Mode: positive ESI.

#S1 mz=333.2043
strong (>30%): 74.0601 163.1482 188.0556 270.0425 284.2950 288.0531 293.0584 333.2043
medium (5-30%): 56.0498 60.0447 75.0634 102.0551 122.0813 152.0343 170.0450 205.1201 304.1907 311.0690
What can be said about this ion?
Tentative composition C18H30NaO4+. This scan alone may not settle the call. Some main peaks are unassigned, so the spectrum may be mixed. RT = 379 s

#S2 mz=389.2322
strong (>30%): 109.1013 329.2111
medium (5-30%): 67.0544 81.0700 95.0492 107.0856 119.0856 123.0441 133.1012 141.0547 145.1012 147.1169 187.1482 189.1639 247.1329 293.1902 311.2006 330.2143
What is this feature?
C23H33O5+; most likely C23H32O5 as [M+H]+. No structure assigned. RT = 379 s.
Chance of each structure for C23H32O5 [M+H]+: Tricycloalternarene b, CC(=O)OCC(C)=CCCC(C)C1=CCC2(C)OC3=C(CC12)C(=O)C(O)CC3 11%; CC(=O)OC(C)(C)C=CCC(C)C1=CCC2(C)OC3=C(CC12)C(=O)C(O)CC3 (in silico) 4%; CC(=O)OCC(C)=CCCC(C)C1=CCC2(C)OC3=C(CC12)C(=O)CCC3O (in silico) 4%; something else 81%
Peak formulas, by exact mass: 329.2111 C21H29O3+ (loss of C2H4O2); 311.2006 C21H27O2+ (loss of C2H6O3); 293.1902 C21H25O+ (loss of C2H8O4); 247.1329 C15H19O3+; 189.1639 C14H21+; 187.1482 C14H19+; 147.1169 C11H15+; 145.1012 C11H13+; 141.0547 C7H9O3+; 133.1012 C10H13+; 123.0441 C7H7O2+; 119.0856 C9H11+; 109.1013 C8H13+; 107.0856 C8H11+; 95.0492 C6H7O+; 81.0700 C6H9+; 67.0544 C5H7+

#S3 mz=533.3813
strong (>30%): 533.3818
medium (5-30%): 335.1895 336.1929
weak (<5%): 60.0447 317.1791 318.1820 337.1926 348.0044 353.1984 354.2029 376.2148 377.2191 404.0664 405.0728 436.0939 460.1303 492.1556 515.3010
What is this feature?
Tentative composition C30H54NaO6+. This scan alone may not settle the call. RT = 378 s

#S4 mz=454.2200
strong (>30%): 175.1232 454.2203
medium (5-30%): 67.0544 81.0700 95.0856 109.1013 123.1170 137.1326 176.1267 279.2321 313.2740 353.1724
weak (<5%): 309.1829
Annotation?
C24H33NNaO6+; most likely C24H33NO6 as [M+Na]+. No structure assigned. RT = 375 s

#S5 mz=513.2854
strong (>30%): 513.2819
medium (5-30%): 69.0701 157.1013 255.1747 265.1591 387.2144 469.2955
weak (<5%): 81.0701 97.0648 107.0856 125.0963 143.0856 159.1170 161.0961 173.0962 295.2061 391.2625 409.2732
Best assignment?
Losses from the precursor: CO2 to 469.2955. By mass alone: 159.1170 C12H15+, 157.1013 C12H13+, 143.0856 C11H11+, 125.0963 C8H13O+, 107.0856 C8H11+, 97.0648 C6H9O+, 81.0701 C6H9+, 69.0701 C5H9+. RT = 379 s

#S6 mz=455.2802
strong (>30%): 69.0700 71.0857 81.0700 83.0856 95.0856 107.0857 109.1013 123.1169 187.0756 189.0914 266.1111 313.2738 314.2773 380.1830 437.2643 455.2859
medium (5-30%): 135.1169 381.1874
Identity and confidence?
By mass alone: 135.1169 C10H15+, 123.1169 C9H15+, 109.1013 C8H13+, 107.0857 C8H11+, 95.0856 C7H11+, 83.0856 C6H11+, 81.0700 C6H9+, 71.0857 C5H11+, 69.0700 C5H9+. RT = 380 s

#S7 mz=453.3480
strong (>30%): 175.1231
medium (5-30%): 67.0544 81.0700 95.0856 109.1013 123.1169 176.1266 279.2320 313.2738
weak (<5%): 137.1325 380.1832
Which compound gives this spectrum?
Tentative composition C29H45N2O2+. This scan alone may not settle the call. RT = 376 s.
Peak formulas, by exact mass: 279.2320 C18H31O2+; 175.1231 C11H15N2+; 137.1325 C10H17+; 123.1169 C9H15+; 109.1013 C8H13+; 95.0856 C7H11+; 81.0700 C6H9+; 67.0544 C5H7+

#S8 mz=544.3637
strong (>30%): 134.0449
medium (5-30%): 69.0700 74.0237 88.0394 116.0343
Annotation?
Tentative composition C32H50NO6+. This scan alone may not settle the call. RT = 378 s.
Peak formulas, by exact mass: 134.0449 C4H8NO4+; 116.0343 C4H6NO3+; 88.0394 C3H6NO2+; 74.0237 C2H4NO2+; 69.0700 C5H9+

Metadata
Sample origin: Alternaria
Mass spectrometer: Q Exactive
Method: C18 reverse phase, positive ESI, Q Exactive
Extract: ethyl acetate
Time: 3 weeks
Material: fungal culture extract
Title: Chemical and Genetic Fungal Diversity
